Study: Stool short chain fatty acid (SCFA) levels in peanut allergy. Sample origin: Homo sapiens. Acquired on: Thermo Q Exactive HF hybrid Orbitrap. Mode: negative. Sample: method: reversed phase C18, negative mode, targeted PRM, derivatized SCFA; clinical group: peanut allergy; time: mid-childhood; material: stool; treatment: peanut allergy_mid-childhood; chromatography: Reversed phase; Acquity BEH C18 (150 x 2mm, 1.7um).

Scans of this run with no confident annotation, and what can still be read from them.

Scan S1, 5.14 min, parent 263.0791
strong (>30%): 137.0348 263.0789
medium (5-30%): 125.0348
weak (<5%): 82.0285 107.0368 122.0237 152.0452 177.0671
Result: Best ion formula, uncertain: C11H11N4O4-.
Fragment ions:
107.0368: C4H3N4- loss of C7H8O4
125.0348: C5H5N2O2- loss of C6H6N2O2
137.0348: C6H5N2O2- loss of C5H6N2O2
152.0452: C6H6N3O2- loss of C5H5NO2
263.0789: C11H11N4O4- (precursor)

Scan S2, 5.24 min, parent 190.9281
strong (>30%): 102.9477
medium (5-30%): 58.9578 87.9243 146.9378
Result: Likely inorganic or metal-containing ion.

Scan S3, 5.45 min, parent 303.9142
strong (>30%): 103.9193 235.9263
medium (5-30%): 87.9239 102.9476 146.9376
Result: Likely inorganic or metal-containing ion.

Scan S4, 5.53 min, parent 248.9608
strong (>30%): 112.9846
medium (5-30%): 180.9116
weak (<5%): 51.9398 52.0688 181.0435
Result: Likely inorganic or metal-containing ion.

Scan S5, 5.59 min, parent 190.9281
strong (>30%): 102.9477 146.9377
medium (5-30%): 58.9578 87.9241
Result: Likely inorganic or metal-containing ion.

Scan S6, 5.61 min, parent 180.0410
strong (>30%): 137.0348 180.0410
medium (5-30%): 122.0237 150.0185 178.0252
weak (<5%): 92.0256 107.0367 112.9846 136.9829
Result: Likely formula C7H7N3O3 ([M-H]-, ion C7H6N3O3-).
Fragment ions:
122.0237: C6H4NO2- loss of CH2N2O
137.0348: C6H5N2O2- loss of HNCO
180.0410: C7H6N3O3- (precursor)
Structure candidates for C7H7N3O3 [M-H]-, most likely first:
N-(4-nitroanilino)formamide, O=CNNc1ccc([N+](=O)[O-])cc1 (0.23)
2-hydrazinyl-5-nitrobenzaldehyde, NNc1ccc([N+](=O)[O-])cc1C=O (0.05)
none of these (0.72)

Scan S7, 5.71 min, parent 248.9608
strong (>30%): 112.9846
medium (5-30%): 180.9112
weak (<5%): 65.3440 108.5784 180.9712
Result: Probably not a sample metabolite as such: salt cluster ion, C4H4O8Na3-. This scan alone may not settle the call.

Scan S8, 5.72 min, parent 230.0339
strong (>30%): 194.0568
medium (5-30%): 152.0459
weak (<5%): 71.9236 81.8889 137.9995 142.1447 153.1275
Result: Likely formula C8H9N3O3 ([M+Cl]-, ion C8H9ClN3O3-). This scan alone may not settle the call.
Fragment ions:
152.0459: C6H6N3O2- loss of C2H3ClO
194.0568: C8H8N3O3- loss of HCl
Structure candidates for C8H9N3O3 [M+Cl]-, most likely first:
N'-(4-nitrophenyl)acetohydrazide, CC(=O)NNc1ccc([N+](=O)[O-])cc1 (0.48)
none of these (0.52)

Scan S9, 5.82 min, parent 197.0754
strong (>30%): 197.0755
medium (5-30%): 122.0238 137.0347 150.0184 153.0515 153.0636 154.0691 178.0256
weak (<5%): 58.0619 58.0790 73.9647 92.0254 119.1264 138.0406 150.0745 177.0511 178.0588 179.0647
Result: Mass differences fit HNCO to 154.0691. No confident formula. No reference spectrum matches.

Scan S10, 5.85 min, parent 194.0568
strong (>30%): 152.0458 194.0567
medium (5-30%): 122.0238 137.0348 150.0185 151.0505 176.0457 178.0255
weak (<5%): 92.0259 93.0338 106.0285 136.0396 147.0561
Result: Tentatively N'-(4-nitrophenyl)acetohydrazide, CC(=O)NNc1ccc([N+](=O)[O-])cc1 or a related isomer (C8H9N3O3, [M-H]-).
Fragment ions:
106.0285: C6H4NO- loss of C2H4N2O2
122.0238: C6H4NO2- loss of C2H4N2O
137.0348: C6H5N2O2- loss of C2H3NO
150.0185: C7H4NO3- loss of CH4N2
151.0505: C7H7N2O2- loss of HNCO
152.0458: C6H6N3O2- loss of C2H2O
176.0457: C8H6N3O2- loss of H2O
178.0255: C7H4N3O3- loss of CH4
194.0567: C8H8N3O3- (precursor)
Structure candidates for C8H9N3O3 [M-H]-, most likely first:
N'-(4-nitrophenyl)acetohydrazide, CC(=O)NNc1ccc([N+](=O)[O-])cc1 (0.33)
none of these (0.67)

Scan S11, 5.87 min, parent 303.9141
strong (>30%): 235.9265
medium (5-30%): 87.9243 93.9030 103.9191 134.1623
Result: Likely inorganic or metal-containing ion.

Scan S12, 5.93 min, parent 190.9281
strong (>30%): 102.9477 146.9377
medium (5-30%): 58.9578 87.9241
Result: Likely inorganic or metal-containing ion.

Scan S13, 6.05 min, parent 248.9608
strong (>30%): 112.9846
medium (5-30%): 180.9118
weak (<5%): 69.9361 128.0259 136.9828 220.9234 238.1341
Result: Likely inorganic or metal-containing ion.

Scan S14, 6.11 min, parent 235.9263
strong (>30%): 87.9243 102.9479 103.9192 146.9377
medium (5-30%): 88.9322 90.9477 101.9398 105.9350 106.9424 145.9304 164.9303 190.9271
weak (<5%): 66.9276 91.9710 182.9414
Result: Likely inorganic or metal-containing ion.

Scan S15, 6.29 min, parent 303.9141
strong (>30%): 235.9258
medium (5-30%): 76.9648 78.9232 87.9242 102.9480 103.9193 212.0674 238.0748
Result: Likely inorganic or metal-containing ion.

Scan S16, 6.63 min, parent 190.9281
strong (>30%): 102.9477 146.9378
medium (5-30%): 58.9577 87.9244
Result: Likely inorganic or metal-containing ion.

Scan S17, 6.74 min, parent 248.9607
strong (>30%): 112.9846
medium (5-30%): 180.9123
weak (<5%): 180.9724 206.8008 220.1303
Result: Likely inorganic or metal-containing ion. This scan alone may not settle the call.

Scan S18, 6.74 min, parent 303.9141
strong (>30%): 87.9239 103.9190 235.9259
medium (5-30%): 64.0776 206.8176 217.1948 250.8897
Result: Likely inorganic or metal-containing ion.

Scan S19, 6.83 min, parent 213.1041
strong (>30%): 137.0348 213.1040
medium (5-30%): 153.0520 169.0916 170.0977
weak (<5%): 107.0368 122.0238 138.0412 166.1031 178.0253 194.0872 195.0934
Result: Mass differences fit HNCO to 170.0977. No confident formula. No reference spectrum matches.

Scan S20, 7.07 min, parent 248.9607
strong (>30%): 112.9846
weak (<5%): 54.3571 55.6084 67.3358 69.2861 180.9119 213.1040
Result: Likely inorganic or metal-containing ion. This scan alone may not settle the call.

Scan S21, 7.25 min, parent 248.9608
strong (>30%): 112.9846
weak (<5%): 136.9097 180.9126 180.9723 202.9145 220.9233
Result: Probably not a sample metabolite as such: salt cluster ion, C4H4O8Na3-. This scan alone may not settle the call.

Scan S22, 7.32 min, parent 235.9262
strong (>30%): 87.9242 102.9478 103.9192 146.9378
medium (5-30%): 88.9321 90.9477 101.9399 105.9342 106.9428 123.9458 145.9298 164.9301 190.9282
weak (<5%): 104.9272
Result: Likely inorganic or metal-containing ion.

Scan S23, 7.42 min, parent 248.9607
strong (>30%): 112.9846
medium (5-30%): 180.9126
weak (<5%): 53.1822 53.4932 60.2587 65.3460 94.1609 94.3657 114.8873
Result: Probably not a sample metabolite as such: salt cluster ion, C4H4O8Na3-. This scan alone may not settle the call.

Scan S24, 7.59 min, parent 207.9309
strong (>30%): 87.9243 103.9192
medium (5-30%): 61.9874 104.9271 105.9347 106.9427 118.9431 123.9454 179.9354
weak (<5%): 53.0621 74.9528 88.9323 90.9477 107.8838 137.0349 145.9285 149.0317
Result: Likely inorganic or metal-containing ion.

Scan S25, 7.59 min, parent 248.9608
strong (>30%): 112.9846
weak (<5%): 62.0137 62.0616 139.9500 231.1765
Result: Likely inorganic or metal-containing ion.
